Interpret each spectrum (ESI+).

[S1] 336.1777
Tall [30-100%]: [120.0808 [C8H10N+],180.1019 [C10H14NO2+],336.1780 [precursor]]
Medium [5-30%]: [86.0966 [C5H12N+],121.0856,123.1180,128.1083,179.0473,181.1069,232.9316,249.1633,304.1530 [C15H23NNaO4+]]
Short [0-5%]: [78.8757,81.0705 [C6H9+],95.0863 [C7H11+],99.0445 [C5H7O2+],116.0653,121.1024,128.0990,173.0980,195.8936,201.0935,202.1098,240.7595,261.1943,277.1581]
Result: Ion formula probably C16H27NNaO5+. Another ion of the same compound would help confirm this. Estimated probability 0.67. It comes off at 3.7 min.

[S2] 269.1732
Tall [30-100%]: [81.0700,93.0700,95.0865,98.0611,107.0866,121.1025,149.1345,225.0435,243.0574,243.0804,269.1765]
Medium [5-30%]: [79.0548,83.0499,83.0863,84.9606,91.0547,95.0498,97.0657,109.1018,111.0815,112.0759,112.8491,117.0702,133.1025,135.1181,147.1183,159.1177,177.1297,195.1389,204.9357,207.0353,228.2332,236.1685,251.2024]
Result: Ion formula C15H25O4+; adduct and structure open. It comes off at 3.6 min.

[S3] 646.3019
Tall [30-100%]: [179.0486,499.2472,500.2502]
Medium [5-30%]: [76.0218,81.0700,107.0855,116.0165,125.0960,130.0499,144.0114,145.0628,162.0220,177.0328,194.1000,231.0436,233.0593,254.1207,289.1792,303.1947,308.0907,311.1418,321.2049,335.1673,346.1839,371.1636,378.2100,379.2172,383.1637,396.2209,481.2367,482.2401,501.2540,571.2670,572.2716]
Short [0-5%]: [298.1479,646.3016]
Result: Small ions: 130.0499 C5H8NO3+, 107.0855 C8H11+, 81.0700 C6H9+. It comes off at 3.7 min.

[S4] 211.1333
Tall [30-100%]: [81.0336 [C5H5O+],88.9527,95.0491 [C6H7O+],110.0599,166.0500,193.1224 [C12H17O2+],194.0447]
Medium [5-30%]: [79.0551 [C6H7+],80.9487,81.0700 [C6H9+],83.0493 [C5H7O+],83.0857 [C6H11+],84.9606,88.0766,91.0543 [C7H7+],93.0707 [C7H9+],95.0864 [C7H11+],105.0701 [C8H9+],107.0866 [C8H11+],109.1023,111.0815 [C7H11O+],119.0857 [C9H11+],121.1028,122.0615,123.0451 [C7H7O2+],131.0867,133.1014 [C10H13+],138.0548,147.1170 [C11H15+],147.9904,149.0965 [C10H13O+],157.1011 [C12H13+],175.1120 [C12H15O+],194.1267,211.1354 [precursor]]
Short [0-5%]: [129.0709 [C10H9+]]
Result: Ion formula C12H19O3+; adduct and structure open. Estimated probability 0.99. It comes off at 3.6 min.

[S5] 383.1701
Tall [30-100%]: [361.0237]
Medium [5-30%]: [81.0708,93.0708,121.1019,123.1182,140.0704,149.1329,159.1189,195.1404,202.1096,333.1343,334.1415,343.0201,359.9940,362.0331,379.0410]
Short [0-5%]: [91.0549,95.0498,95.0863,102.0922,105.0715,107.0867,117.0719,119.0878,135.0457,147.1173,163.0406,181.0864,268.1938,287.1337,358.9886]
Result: Ion formula probably C19H27O8+. This scan alone may not settle the call. Much of the strong signal is not assigned to this ion. It comes off at 3.7 min.

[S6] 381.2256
Tall [30-100%]: [381.2249 [precursor]]
Medium [5-30%]: [81.0708 [C6H9+],93.0708 [C7H9+],149.1343,238.1452,269.1744 [C15H25O4+]]
Short [0-5%]: [79.0547 [C6H7+],80.9481,83.0863 [C6H11+],91.0547 [C7H7+],95.0499 [C6H7O+],95.0865 [C7H11+],97.0656 [C6H9O+],107.0179,107.0867,109.1028,111.0808 [C7H11O+],120.0813,121.1020 [C9H13+],131.0867 [C10H11+],135.1184,140.0698,145.1048,159.1180,161.1334 [C12H17+],169.0273,177.1283 [C12H17O+],195.1404,258.1508,270.1826,276.1617,304.1575,327.2553]
Result: Ion formula probably C21H33O6+. This scan alone may not settle the call. Estimated probability 0.56. It comes off at 3.6 min.

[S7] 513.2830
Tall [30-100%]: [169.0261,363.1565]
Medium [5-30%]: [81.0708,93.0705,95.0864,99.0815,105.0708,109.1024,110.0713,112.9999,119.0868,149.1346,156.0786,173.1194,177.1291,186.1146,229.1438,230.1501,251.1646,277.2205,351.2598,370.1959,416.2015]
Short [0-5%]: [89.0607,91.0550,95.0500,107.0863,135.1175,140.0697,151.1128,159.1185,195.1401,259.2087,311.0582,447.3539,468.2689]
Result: Small ions: 105.0708 C8H9+, 99.0815 C6H11O+, 95.0864 C7H11+, 93.0705 C7H9+, 81.0708 C6H9+. It comes off at 3.6 min.

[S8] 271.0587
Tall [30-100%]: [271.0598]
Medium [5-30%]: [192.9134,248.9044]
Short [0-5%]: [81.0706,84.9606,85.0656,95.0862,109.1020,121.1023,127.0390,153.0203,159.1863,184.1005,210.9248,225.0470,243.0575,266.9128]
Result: Likely inorganic or metal-containing ion. This scan alone may not settle the call. Estimated probability 0.71. It comes off at 3.7 min.

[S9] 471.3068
Tall [30-100%]: [202.1074 [C9H16NO4+],371.2176 [C18H31N2O6+],471.3068 [precursor]]
Medium [5-30%]: [81.0707 [C6H9+],84.0445 [C4H6NO+],85.0657 [C5H9O+],123.1182,130.0514,148.0623 [C8H8N2O+•],162.0765 [C6H12NO4+],324.2165 [C18H30NO4+],331.1918,361.0304,372.2266 [C18H32N2O6+•]]
Short [0-5%]: [79.0550,83.0499 [C5H7O+],83.0862 [C6H11+],84.0814 [C5H10N+],86.0610,86.0972 [C5H12N+],95.0860,105.0706 [C8H9+],125.0970 [C8H13O+],145.0513,160.9410,184.1717,203.1126,270.2078 [C15H28NO3+],275.2047,287.0580,302.1993,305.7789,332.1925,365.2213,414.9094,424.3107]
Result: Ion formula probably C24H43N2O7+. This scan alone may not settle the call. Estimated probability 0.76. It comes off at 3.7 min.

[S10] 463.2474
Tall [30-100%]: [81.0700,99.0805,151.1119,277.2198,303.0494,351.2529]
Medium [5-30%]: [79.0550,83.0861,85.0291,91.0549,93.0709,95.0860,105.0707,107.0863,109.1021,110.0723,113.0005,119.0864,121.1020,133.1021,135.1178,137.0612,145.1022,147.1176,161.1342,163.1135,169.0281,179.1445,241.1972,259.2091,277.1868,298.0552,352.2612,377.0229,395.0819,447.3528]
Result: Small ions: 147.1176 C11H15+, 145.1022 C11H13+, 135.1178 C10H15+, 133.1021 C10H13+, 121.1020 C9H13+, 119.0864 C9H11+, 109.1021 C8H13+, 107.0863 C8H11+, 105.0707 C8H9+, 95.0860 C7H11+, 93.0709 C7H9+, 91.0549 C7H7+, 85.0291 C4H5O2+, 83.0861 C6H11+, 81.0700 C6H9+, 79.0550 C6H7+. It comes off at 3.6 min.

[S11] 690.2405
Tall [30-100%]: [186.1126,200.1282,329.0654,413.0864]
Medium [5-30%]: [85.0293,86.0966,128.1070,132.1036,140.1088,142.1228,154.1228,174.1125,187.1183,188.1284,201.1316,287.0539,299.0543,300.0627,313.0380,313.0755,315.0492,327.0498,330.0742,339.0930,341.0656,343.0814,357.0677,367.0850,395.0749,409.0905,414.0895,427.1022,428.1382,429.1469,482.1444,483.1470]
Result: Candidate ion formulas, none certain: C33H40NO15+ (score 0.23, explains 93%). Small ions: 86.0966 C5H12N+, 85.0293 C4H5O2+. It comes off at 3.6 min.

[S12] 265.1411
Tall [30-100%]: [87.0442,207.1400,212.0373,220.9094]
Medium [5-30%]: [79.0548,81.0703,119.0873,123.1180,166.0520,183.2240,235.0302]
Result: Small ions: 87.0442 C4H7O2+, 81.0703 C6H9+, 79.0548 C6H7+. It comes off at 3.6 min.

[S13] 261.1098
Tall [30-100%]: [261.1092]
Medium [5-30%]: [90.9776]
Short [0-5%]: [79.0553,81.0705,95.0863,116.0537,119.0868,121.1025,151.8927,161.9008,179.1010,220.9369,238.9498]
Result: Likely inorganic or metal-containing ion. Estimated probability 0.80. It comes off at 3.6 min.

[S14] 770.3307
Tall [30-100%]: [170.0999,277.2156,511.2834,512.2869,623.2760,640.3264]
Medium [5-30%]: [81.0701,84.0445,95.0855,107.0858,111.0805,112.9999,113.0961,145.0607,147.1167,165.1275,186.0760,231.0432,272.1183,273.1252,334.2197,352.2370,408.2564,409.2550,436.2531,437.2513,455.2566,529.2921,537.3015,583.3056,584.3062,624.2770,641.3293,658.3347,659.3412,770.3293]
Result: Small ions: 147.1167 C11H15+, 145.0607 C5H9N2O3+, 107.0858 C8H11+, 95.0855 C7H11+, 84.0445 C4H6NO+, 81.0701 C6H9+. It comes off at 3.7 min.

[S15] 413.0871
Tall [30-100%]: [327.0500 [C17H11O7+],361.0227,371.0401 [C18H11O9+]]
Medium [5-30%]: [81.0707 [C6H9+],90.0559,275.2047,299.0595,325.0392,328.0533,339.0502 [C18H11O7+],340.0572,343.0163,362.0266,363.0324,367.0871,372.0431,379.0387,380.0424,395.0757 [C21H15O8+]]
Short [0-5%]: [80.9485,91.0548,93.0709,109.0654,109.1019,133.1021,135.1183,137.0243 [C7H5O3+],145.1032,147.1178,289.2196,301.1454,344.0204,353.0332,369.0637,379.0861,396.0861]
Result: C21H17O9+; most likely C21H16O9 as [M+H]+. No structure assigned. This scan alone may not settle the call. Estimated probability 0.75. It comes off at 3.7 min.

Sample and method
Organism: Zea mays
Mass spectrometer: Q-Exactive
Preparation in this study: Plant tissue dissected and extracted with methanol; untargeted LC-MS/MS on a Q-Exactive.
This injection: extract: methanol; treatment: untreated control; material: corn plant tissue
Project: Corn-Bacillus Interaction V
Tags: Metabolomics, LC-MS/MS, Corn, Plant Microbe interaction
